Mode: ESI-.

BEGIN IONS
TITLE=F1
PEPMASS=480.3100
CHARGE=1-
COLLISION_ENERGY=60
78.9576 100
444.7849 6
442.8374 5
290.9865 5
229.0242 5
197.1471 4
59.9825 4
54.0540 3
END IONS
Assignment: Ion formula probably C23H47NO7P-. RT 7.4 min.

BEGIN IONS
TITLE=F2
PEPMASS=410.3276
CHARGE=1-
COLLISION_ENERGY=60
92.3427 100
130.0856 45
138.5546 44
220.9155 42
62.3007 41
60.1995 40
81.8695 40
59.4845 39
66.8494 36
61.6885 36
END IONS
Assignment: Ion formula probably C24H44NO4-. Some main peaks are unassigned, so the spectrum may be mixed. RT 8.2 min.

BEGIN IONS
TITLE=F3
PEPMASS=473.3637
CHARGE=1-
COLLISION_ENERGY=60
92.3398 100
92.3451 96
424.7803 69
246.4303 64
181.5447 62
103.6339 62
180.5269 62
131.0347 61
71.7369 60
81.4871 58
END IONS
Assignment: Ion formula probably C30H49O4-. Some main peaks are unassigned, so the spectrum may be mixed. RT 6.6 min.

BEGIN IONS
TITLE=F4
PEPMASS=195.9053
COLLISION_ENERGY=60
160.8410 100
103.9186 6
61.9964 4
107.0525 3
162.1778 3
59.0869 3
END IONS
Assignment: Likely inorganic or metal-containing ion. RT 8.3 min.

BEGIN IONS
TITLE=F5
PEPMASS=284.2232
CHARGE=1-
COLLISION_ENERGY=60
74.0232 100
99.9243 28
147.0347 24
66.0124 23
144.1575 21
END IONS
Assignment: Ion formula probably C16H30NO3-. Some main peaks are unassigned, so the spectrum may be mixed. RT 8.2 min.

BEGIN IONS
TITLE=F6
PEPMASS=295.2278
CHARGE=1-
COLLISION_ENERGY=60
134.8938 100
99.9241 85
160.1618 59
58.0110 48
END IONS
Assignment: Ion formula probably C18H31O3-. Some main peaks are unassigned, so the spectrum may be mixed. RT 8.4 min.

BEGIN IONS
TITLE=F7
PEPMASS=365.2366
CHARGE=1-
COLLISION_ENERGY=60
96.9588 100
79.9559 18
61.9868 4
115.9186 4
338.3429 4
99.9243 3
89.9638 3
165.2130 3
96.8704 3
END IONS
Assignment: The ion is C18H37O5S-. RT 10.1 min.

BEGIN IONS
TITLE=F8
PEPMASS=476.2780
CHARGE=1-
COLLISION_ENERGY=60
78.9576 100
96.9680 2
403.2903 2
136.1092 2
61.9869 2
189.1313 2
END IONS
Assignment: Ion formula probably C23H43NO7P-. A better scan would help confirm this. RT 8.3 min.

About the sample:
Sample origin: Rattus norvegicus
MS platform: Thermo Q Exactive Orbitrap
Time: 2 weeks
Treatment: normal saline (CCl4 model control)
Material: feces
Health: CCl4-induced liver fibrosis
This injection: chromatography: Reversed phase; ACQUITY UPLC HSS T3 (100 x 2.1mm, 1.8um); concentration: 0.90%
Study: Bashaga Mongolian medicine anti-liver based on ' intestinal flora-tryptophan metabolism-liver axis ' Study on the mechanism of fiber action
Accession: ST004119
